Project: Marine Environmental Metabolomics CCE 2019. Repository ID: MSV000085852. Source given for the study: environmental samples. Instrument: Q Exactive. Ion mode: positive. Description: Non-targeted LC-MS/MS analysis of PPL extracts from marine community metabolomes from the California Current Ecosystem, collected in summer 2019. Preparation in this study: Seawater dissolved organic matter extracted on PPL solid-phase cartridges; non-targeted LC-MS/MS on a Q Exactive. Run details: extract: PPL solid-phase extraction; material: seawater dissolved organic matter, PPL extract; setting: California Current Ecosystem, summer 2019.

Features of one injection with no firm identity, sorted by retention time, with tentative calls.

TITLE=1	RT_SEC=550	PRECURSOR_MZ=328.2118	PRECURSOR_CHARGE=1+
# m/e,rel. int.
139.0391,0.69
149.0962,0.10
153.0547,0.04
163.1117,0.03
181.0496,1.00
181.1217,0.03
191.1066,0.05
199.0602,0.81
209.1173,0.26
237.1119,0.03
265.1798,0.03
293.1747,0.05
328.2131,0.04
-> Likely formula C17H26O5 ([M+NH4]+, ion C17H30NO5+). Confidence 0.87.
Annotated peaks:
  139.0391 C7H7O3+
  149.0962 C10H13O+
  199.0602 C9H11O5+
  209.1173 C12H17O3+
  328.2131 precursor

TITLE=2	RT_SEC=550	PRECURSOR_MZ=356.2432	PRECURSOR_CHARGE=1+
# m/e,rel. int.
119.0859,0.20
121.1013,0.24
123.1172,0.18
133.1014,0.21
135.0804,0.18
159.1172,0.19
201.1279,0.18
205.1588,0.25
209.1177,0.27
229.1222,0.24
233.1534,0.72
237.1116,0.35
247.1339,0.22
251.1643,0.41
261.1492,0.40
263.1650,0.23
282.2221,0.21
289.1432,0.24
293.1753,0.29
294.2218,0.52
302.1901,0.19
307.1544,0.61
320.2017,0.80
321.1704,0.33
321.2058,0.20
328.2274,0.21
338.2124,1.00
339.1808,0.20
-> Likely formula C19H30O5 ([M+NH4]+, ion C19H34NO5+).

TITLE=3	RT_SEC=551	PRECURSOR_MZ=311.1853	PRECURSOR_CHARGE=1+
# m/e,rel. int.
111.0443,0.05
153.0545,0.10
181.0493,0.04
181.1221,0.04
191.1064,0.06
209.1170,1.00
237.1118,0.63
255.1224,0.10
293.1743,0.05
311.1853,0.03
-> Likely formula C17H26O5 ([M+H]+, ion C17H27O5+). Confidence 0.83.
Annotated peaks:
  111.0443 C6H7O2+
  153.0545 C8H9O3+
  181.0493 C9H9O4+
  191.1064 C12H15O2+
  209.1170 C12H17O3+
  311.1853 precursor

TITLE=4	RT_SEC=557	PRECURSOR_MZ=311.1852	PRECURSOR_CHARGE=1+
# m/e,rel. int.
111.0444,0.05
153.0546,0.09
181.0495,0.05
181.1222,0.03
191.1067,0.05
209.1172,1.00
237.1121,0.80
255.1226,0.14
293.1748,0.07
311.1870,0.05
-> Best ion formula, uncertain: C17H27O5+. Confidence 0.83.
Annotated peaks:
  111.0444 C6H7O2+
  153.0546 C8H9O3+
  181.0495 C9H9O4+
  191.1067 C12H15O2+
  209.1172 C12H17O3+
  237.1121 C13H17O4+ loss of C4H10O
  255.1226 C13H19O5+ loss of C4H8
  293.1748 C17H25O4+ loss of H2O
  311.1870 precursor

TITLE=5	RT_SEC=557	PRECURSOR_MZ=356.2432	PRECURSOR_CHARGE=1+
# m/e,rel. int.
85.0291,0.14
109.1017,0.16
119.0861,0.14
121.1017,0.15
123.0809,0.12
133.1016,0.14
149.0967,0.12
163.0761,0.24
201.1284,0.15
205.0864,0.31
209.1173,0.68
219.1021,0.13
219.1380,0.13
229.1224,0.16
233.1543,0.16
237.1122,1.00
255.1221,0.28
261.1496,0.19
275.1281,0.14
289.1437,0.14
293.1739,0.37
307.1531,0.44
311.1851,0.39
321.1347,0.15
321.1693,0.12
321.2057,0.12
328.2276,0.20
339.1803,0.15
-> Best ion formula, uncertain: C19H34NO5+. This scan alone may not settle the call.

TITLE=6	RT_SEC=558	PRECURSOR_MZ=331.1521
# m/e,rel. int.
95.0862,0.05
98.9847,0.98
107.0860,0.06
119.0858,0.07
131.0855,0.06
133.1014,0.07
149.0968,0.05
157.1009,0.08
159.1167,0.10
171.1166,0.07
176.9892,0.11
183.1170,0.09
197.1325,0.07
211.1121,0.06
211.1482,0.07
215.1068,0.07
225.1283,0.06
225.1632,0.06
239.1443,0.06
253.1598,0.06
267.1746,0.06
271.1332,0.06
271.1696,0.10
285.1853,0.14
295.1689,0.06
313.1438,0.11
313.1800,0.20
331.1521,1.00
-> Losses from the precursor: H2O to 313.1438. By mass alone: 149.0968 C10H13O+, 133.1014 C10H13+, 131.0855 C10H11+, 119.0858 C9H11+, 107.0860 C8H11+, 95.0862 C7H11+.

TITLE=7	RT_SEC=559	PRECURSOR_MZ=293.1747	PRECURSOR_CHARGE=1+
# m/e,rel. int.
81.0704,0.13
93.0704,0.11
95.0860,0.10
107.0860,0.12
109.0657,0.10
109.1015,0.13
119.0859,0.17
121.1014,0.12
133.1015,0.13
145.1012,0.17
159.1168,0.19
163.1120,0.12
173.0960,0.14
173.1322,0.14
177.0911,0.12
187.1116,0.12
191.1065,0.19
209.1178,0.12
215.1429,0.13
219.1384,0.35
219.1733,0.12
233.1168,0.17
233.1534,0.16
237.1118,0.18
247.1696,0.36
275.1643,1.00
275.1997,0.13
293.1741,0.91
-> Likely formula C17H24O4 ([M+H]+, ion C17H25O4+). Confidence 0.78.
Annotated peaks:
  81.0704 C6H9+
  93.0704 C7H9+
  95.0860 C7H11+
  107.0860 C8H11+
  109.0657 C7H9O+
  109.1015 C8H13+
  119.0859 C9H11+
  121.1014 C9H13+
  133.1015 C10H13+
  145.1012 C11H13+
  159.1168 C12H15+
  163.1120 C11H15O+
  173.0960 C12H13O+
  173.1322 C13H17+
  177.0911 C11H13O2+
  187.1116 C13H15O+
  191.1065 C12H15O2+
  209.1178 C12H17O3+ loss of C5H8O
  215.1429 C15H19O+ loss of C2H6O3
  219.1384 C14H19O2+ loss of C3H6O2
  233.1534 C15H21O2+ loss of C2H4O2
  247.1696 C16H23O2+ loss of CH2O2
  275.1643 C17H23O3+ loss of H2O
  293.1741 precursor

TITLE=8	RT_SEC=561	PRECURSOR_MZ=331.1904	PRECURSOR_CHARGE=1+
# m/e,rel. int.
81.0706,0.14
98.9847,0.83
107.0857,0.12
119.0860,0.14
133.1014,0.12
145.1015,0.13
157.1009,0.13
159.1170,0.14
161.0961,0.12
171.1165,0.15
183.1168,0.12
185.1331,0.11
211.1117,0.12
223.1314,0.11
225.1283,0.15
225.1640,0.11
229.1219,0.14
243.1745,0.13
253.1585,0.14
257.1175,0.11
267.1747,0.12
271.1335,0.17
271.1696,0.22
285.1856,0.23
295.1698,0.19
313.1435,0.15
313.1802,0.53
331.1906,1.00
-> Ion formula C20H27O4+; adduct and structure open. Confidence 1.00.
Annotated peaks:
  81.0706 C6H9+
  107.0857 C8H11+
  119.0860 C9H11+
  133.1014 C10H13+
  145.1015 C11H13+
  157.1009 C12H13+
  159.1170 C12H15+
  161.0961 C11H13O+
  171.1165 C13H15+
  183.1168 C14H15+
  185.1331 C14H17+
  211.1117 C15H15O+
  225.1283 C16H17O+
  225.1640 C17H21+
  243.1745 C17H23O+ loss of C3H4O3
  257.1175 C16H17O3+ loss of C4H10O
  267.1747 C19H23O+ loss of CH2O2 + H2O
  271.1335 C17H19O3+ loss of C3H8O
  271.1696 C18H23O2+ loss of C2H4O2
  285.1856 C19H25O2+ loss of CH2O2
  295.1698 C20H23O2+ loss of 2 H2O
  313.1802 C20H25O3+ loss of H2O
  331.1906 precursor

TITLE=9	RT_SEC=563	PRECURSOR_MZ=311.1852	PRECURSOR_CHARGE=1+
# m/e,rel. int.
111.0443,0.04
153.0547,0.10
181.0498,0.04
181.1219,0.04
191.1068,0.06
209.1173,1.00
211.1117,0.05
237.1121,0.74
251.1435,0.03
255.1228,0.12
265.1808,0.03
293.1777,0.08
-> Likely formula C17H26O5 ([M+H]+, ion C17H27O5+). Confidence 0.82.
Annotated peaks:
  111.0443 C6H7O2+
  153.0547 C8H9O3+
  181.0498 C9H9O4+
  191.1068 C12H15O2+
  209.1173 C12H17O3+
  211.1117 C15H15O+
  237.1121 C13H17O4+ loss of C4H10O
  255.1228 C13H19O5+ loss of C4H8

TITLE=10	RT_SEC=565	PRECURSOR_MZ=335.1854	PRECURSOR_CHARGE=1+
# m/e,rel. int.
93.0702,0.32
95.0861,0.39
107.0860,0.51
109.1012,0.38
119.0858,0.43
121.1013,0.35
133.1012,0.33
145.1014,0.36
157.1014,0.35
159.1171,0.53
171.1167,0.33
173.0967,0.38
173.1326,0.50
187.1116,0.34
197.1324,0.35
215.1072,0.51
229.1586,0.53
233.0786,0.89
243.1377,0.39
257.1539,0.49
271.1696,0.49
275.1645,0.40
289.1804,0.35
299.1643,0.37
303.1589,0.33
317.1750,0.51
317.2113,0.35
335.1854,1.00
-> Likely formula C19H26O5 ([M+H]+, ion C19H27O5+). Confidence 0.76.
Annotated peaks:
  93.0702 C7H9+
  95.0861 C7H11+
  107.0860 C8H11+
  109.1012 C8H13+
  119.0858 C9H11+
  121.1013 C9H13+
  133.1012 C10H13+
  145.1014 C11H13+
  157.1014 C12H13+
  159.1171 C12H15+
  171.1167 C13H15+
  173.0967 C12H13O+
  173.1326 C13H17+
  187.1116 C13H15O+
  197.1324 C15H17+
  215.1072 C14H15O2+
  229.1586 C16H21O+
  257.1539 C17H21O2+ loss of C2H6O3
  271.1696 C18H23O2+ loss of CH2O2 + H2O
  275.1645 C17H23O3+ loss of C2H4O2
  289.1804 C18H25O3+ loss of CH2O2
  299.1643 C19H23O3+ loss of 2 H2O
  317.1750 C19H25O4+ loss of H2O
  335.1854 precursor

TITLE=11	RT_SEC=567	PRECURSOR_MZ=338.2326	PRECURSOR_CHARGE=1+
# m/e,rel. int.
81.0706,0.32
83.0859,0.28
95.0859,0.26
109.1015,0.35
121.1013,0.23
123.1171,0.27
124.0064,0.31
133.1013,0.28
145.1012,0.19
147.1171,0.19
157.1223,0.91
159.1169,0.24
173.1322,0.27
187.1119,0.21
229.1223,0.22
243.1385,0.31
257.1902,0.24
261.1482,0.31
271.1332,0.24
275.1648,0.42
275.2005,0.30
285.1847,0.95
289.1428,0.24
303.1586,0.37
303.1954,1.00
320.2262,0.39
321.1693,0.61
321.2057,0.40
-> Likely formula C19H28O4 ([M+NH4]+, ion C19H32NO4+). Confidence 0.94.
Annotated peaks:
  81.0706 C6H9+
  83.0859 C6H11+
  95.0859 C7H11+
  109.1015 C8H13+
  121.1013 C9H13+
  123.1171 C9H15+
  133.1013 C10H13+
  145.1012 C11H13+
  147.1171 C11H15+
  157.1223 C9H17O2+
  159.1169 C12H15+
  173.1322 C13H17+
  243.1385 C16H19O2+ loss of C3H13NO2
  257.1902 C18H25O+ loss of CH7NO3
  275.1648 C17H23O3+ loss of C2H9NO
  275.2005 C18H27O2+ loss of CH5NO2

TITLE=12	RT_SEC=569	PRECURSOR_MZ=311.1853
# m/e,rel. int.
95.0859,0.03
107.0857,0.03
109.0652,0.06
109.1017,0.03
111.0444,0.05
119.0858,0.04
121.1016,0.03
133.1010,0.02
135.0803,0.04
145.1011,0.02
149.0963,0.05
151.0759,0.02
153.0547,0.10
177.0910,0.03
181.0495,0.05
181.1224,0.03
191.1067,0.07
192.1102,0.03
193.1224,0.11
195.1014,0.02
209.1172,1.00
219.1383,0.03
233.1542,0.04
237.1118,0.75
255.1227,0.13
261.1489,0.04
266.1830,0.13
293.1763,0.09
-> Likely formula C17H26O5 ([M+H]+, ion C17H27O5+). Confidence 0.80.
Annotated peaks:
  109.0652 C7H9O+
  111.0444 C6H7O2+
  149.0963 C10H13O+
  153.0547 C8H9O3+
  181.0495 C9H9O4+
  191.1067 C12H15O2+
  193.1224 C12H17O2+
  209.1172 C12H17O3+
  255.1227 C13H19O5+ loss of C4H8
  261.1489 C16H21O3+ loss of CH6O2
  293.1763 C17H25O4+ loss of H2O

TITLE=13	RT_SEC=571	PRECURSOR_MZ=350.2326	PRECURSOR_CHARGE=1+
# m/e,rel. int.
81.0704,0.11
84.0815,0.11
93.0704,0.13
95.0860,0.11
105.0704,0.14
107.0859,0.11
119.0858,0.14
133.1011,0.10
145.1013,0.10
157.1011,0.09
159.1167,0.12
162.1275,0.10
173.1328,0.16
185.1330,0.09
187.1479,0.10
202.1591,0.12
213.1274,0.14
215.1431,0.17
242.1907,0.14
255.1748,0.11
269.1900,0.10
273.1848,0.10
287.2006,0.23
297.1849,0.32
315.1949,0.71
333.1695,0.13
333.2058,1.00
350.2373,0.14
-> Likely formula C20H28O4 ([M+NH4]+, ion C20H32NO4+). Confidence 0.97.
Annotated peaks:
  81.0704 C6H9+
  93.0704 C7H9+
  95.0860 C7H11+
  105.0704 C8H9+
  107.0859 C8H11+
  119.0858 C9H11+
  133.1011 C10H13+
  145.1013 C11H13+
  157.1011 C12H13+
  159.1167 C12H15+
  162.1275 C11H16N+
  173.1328 C13H17+
  185.1330 C14H17+
  187.1479 C14H19+
  202.1591 C14H20N+
  215.1431 C15H19O+
  242.1907 C17H24N+
  255.1748 C18H23O+ loss of C2H9NO3
  269.1900 C19H25O+ loss of CH7NO3
  287.2006 C19H27O2+ loss of CH5NO2
  297.1849 C20H25O2+ loss of 2 H2O + NH3
  350.2373 precursor

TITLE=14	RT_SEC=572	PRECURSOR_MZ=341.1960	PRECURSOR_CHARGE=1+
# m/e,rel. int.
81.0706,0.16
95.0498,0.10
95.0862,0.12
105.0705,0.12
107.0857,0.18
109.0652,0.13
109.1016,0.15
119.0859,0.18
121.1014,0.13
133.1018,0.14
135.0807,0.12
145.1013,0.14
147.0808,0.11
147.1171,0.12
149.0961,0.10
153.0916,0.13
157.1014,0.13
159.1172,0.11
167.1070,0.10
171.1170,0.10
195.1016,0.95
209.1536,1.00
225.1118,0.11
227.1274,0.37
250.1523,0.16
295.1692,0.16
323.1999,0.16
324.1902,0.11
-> Likely formula C18H28O6 ([M+H]+, ion C18H29O6+). Confidence 0.86.
Annotated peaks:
  81.0706 C6H9+
  95.0498 C6H7O+
  95.0862 C7H11+
  105.0705 C8H9+
  107.0857 C8H11+
  109.0652 C7H9O+
  109.1016 C8H13+
  119.0859 C9H11+
  121.1014 C9H13+
  133.1018 C10H13+
  135.0807 C9H11O+
  145.1013 C11H13+
  147.0808 C10H11O+
  147.1171 C11H15+
  149.0961 C10H13O+
  153.0916 C9H13O2+
  157.1014 C12H13+
  159.1172 C12H15+
  167.1070 C10H15O2+
  171.1170 C13H15+
  195.1016 C11H15O3+
  209.1536 C13H21O2+

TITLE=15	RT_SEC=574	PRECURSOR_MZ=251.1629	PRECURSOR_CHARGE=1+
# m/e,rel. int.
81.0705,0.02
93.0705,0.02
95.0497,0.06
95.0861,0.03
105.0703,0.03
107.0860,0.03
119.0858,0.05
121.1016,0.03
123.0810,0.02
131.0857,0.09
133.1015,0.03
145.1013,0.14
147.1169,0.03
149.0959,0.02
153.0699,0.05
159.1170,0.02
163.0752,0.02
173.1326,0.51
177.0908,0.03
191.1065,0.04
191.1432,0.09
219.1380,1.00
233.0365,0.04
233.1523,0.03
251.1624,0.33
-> Losses from the precursor: CH4O to 219.1380. By mass alone: 173.1326 C13H17+, 145.1013 C11H13+, 131.0857 C10H11+, 119.0858 C9H11+, 95.0497 C6H7O+.

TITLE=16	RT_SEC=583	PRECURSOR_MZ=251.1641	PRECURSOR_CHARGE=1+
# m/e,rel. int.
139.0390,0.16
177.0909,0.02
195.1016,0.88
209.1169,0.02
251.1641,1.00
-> Tentatively 3,5-Di-Tert-Butyl-4-Hydroxybenzoic Acid, CC(C)(C)c1cc(C(=O)O)cc(C(C)(C)C)c1O (C15H22O3, [M+H]+). Class: Benzene and substituted derivatives. Confidence 0.57.
Candidates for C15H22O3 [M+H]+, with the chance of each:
  3,5-Di-Tert-Butyl-4-Hydroxybenzoic Acid, CC(C)(C)c1cc(C(=O)O)cc(C(C)(C)C)c1O, p=0.57
  not listed, p=0.43
Annotated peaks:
  139.0390 C7H7O3+
  195.1016 C11H15O3+ loss of C4H8
  251.1641 precursor

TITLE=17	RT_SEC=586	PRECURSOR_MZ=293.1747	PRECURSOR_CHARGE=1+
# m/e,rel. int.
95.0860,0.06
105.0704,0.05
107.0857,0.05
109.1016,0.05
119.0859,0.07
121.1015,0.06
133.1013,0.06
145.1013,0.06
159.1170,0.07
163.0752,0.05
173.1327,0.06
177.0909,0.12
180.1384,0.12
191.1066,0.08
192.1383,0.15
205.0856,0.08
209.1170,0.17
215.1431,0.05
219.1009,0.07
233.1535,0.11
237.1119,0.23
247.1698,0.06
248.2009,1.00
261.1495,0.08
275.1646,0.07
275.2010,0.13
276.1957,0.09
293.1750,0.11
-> Ion formula C17H25O4+; adduct and structure open. Some main peaks are unassigned, so the spectrum may be mixed.

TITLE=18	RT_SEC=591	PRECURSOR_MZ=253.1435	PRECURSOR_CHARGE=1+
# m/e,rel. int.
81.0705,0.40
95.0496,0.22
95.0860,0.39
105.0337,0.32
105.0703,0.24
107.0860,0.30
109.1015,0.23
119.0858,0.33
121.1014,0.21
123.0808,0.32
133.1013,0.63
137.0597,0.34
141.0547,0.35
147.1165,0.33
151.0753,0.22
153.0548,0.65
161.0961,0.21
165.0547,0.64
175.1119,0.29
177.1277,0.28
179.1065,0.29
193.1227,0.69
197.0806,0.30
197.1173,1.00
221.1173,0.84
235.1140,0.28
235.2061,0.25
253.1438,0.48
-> Likely formula C14H20O4 ([M+H]+, ion C14H21O4+). Confidence 0.84.
Annotated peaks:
  81.0705 C6H9+
  95.0496 C6H7O+
  95.0860 C7H11+
  105.0337 C7H5O+
  105.0703 C8H9+
  107.0860 C8H11+
  109.1015 C8H13+
  119.0858 C9H11+
  121.1014 C9H13+
  123.0808 C8H11O+
  133.1013 C10H13+
  137.0597 C8H9O2+
  141.0547 C7H9O3+
  147.1165 C11H15+
  151.0753 C9H11O2+
  153.0548 C8H9O3+
  161.0961 C11H13O+ loss of C3H8O3
  165.0547 C9H9O3+ loss of C5H12O
  175.1119 C12H15O+ loss of C2H6O3
  177.1277 C12H17O+ loss of C2H4O3
  179.1065 C11H15O2+ loss of C3H6O2
  193.1227 C12H17O2+ loss of C2H4O2
  197.0806 C10H13O4+ loss of C4H8
  197.1173 C11H17O3+ loss of C3H4O
  221.1173 C13H17O3+ loss of CH4O
  253.1438 precursor

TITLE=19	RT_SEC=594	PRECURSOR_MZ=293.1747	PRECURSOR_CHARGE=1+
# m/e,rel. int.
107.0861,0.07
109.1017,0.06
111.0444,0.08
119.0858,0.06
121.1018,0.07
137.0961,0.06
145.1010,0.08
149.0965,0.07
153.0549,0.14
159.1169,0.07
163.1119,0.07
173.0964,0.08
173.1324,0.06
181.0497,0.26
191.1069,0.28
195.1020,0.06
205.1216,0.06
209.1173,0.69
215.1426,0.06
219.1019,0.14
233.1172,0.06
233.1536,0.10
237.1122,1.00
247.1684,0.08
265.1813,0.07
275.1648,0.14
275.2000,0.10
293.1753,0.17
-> Likely formula C17H24O4 ([M+H]+, ion C17H25O4+). Confidence 0.78.
Annotated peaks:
  107.0861 C8H11+
  109.1017 C8H13+
  111.0444 C6H7O2+
  119.0858 C9H11+
  121.1018 C9H13+
  137.0961 C9H13O+
  145.1010 C11H13+
  149.0965 C10H13O+
  153.0549 C8H9O3+
  159.1169 C12H15+
  163.1119 C11H15O+
  173.0964 C12H13O+
  173.1324 C13H17+
  181.0497 C9H9O4+
  191.1069 C12H15O2+
  195.1020 C11H15O3+ loss of C6H10O
  209.1173 C12H17O3+ loss of C5H8O
  219.1019 C13H15O3+ loss of C4H10O
  233.1172 C14H17O3+ loss of C3H8O
  233.1536 C15H21O2+ loss of C2H4O2
  237.1122 C13H17O4+ loss of C4H8
  265.1813 C16H25O3+ loss of CO
  275.1648 C17H23O3+ loss of H2O
  293.1753 precursor
